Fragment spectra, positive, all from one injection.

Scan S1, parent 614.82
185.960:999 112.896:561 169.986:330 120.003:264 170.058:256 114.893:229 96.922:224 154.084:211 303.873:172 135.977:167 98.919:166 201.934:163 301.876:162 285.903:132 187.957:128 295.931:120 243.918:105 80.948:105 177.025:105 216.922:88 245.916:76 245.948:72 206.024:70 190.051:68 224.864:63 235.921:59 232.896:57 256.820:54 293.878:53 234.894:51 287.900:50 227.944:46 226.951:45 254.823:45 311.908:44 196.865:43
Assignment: Reads as inorganic or metal-containing ion. RT 2.7 min.

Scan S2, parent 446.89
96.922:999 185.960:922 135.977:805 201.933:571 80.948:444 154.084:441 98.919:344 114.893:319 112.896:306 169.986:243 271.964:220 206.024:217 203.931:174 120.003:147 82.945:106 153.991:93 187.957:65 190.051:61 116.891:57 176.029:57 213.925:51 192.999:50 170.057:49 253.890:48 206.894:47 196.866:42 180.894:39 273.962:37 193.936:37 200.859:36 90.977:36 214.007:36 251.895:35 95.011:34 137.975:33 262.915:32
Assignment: Reads as inorganic or metal-containing ion. RT 2.7 min.

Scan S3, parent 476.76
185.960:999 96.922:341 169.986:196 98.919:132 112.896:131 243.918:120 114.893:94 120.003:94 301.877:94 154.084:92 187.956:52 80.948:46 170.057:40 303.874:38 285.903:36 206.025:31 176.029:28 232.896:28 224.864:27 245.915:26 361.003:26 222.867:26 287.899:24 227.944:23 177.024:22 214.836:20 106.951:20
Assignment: Reads as inorganic or metal-containing ion. RT 2.7 min.

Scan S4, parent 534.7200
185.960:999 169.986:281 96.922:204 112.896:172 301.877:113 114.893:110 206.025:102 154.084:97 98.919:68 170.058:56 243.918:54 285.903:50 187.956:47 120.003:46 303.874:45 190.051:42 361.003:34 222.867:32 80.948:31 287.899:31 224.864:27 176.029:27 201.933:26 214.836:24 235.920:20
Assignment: Reads as inorganic or metal-containing ion. RT 2.8 min.

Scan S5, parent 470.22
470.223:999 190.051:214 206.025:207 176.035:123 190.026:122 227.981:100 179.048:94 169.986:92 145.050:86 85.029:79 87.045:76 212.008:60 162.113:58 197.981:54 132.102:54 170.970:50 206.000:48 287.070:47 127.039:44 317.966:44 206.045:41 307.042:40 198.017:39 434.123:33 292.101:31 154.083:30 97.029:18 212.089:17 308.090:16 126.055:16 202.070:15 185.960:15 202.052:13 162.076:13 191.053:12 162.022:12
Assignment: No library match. No formula scored well. Fragments with one fitting formula: 162.113 C7H16NO3+, 132.102 C6H14NO2+, 127.039 C6H7O3+, 126.055 C6H8NO2+, 97.029 C5H5O2+, 87.045 C4H7O2+, 85.029 C4H5O2+. RT 2.9 min.

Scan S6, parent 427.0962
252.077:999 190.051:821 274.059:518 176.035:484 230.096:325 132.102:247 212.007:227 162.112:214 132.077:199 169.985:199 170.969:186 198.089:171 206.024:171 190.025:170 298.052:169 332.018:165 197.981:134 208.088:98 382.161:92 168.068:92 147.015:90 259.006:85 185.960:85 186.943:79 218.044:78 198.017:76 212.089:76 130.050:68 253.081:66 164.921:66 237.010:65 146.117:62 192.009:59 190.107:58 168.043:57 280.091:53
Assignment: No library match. No formula scored well. Fragments with one fitting formula: 132.102 C6H14NO2+, 130.050 C5H8NO3+. RT 2.9 min.

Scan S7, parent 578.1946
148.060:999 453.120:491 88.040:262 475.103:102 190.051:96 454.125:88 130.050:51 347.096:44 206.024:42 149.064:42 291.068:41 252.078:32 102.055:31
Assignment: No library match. No formula scored well. Fragments with one fitting formula: 130.050 C5H8NO3+, 88.040 C3H6NO2+. RT 2.9 min.

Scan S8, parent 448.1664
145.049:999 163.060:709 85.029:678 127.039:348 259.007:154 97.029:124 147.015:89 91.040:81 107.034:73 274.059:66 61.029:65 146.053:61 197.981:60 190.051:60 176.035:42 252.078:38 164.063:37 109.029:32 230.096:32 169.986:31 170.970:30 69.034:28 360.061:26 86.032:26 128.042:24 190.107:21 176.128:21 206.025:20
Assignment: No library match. No formula scored well. Fragments with one fitting formula: 127.039 C6H7O3+, 107.034 C3H7O4+, 97.029 C5H5O2+, 91.040 C3H7O3+, 85.029 C4H5O2+. RT 2.9 min.

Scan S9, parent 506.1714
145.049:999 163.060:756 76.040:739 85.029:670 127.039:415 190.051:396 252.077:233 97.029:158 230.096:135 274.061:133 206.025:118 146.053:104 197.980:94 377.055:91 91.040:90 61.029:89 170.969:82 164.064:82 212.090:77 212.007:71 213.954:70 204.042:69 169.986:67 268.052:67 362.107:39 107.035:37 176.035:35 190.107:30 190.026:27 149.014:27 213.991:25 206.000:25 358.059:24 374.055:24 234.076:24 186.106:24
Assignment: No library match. No formula scored well. Fragments with one fitting formula: 127.039 C6H7O3+, 97.029 C5H5O2+, 91.040 C3H7O3+, 85.029 C4H5O2+, 76.040 C2H6NO2+, 61.029 C2H5O2+. RT 2.9 min.

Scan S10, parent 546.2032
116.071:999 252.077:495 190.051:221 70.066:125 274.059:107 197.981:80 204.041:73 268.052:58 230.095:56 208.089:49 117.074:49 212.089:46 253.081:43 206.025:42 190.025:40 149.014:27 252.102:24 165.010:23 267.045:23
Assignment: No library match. No formula scored well. Fragments with one fitting formula: 116.071 C5H10NO2+, 70.066 C4H8N+. RT 2.9 min.

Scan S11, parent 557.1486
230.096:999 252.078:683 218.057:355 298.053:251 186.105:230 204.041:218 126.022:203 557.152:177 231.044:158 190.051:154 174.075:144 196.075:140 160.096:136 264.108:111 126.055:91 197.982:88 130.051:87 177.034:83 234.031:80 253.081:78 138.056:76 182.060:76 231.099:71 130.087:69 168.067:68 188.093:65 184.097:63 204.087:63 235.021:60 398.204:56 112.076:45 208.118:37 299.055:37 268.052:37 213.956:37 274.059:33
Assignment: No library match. No formula scored well. Fragments with one fitting formula: 138.056 C7H8NO2+, 130.087 C6H12NO2+, 130.051 C5H8NO3+, 126.055 C6H8NO2+. RT 2.9 min.

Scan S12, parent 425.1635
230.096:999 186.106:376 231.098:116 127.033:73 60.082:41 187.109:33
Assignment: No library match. No formula scored well. RT 3.0 min.

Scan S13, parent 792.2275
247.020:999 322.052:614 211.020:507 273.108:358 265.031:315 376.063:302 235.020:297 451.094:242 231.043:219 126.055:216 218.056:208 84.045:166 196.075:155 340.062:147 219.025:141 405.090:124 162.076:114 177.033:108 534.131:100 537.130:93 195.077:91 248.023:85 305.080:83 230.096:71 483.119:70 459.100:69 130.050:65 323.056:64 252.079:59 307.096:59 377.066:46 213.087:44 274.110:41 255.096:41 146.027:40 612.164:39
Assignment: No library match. No formula scored well. Fragments with one fitting formula: 130.050 C5H8NO3+, 126.055 C6H8NO2+, 84.045 C4H6NO+. RT 3.0 min.

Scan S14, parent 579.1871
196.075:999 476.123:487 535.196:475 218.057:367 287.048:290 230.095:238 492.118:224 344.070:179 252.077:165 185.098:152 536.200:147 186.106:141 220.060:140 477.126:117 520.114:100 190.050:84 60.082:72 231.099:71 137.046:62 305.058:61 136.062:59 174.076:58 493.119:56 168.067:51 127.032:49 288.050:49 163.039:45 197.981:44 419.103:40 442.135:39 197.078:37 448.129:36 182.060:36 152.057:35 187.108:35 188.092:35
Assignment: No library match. No formula scored well. Fragments with one fitting formula: 137.046 C5H5N4O+, 136.062 C5H6N5+, 60.082 C3H10N+. RT 3.0 min.

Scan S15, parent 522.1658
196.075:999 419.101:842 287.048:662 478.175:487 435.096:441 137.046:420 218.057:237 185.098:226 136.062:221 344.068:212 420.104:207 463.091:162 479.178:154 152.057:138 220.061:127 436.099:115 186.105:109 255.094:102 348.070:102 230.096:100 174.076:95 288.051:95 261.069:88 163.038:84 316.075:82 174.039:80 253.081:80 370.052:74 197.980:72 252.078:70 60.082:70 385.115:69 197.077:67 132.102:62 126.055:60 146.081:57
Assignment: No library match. No formula scored well. Fragments with one fitting formula: 146.081 C6H12NO3+, 137.046 C5H5N4O+, 136.062 C5H6N5+, 132.102 C6H14NO2+, 126.055 C6H8NO2+, 60.082 C3H10N+. RT 3.0 min.

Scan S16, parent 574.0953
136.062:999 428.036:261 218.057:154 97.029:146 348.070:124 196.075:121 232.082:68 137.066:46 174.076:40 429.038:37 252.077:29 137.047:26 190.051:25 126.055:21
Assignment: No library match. No formula scored well. Fragments with one fitting formula: 136.062 C5H6N5+, 97.029 C5H5O2+. RT 3.0 min.

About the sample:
Species: Theonella swinhoei
Instrument: Q Exactive
Preparation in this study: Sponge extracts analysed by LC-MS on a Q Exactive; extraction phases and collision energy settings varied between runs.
Sample: material: sponge tissue
Project: Theonella swinhoei (white chemotype)
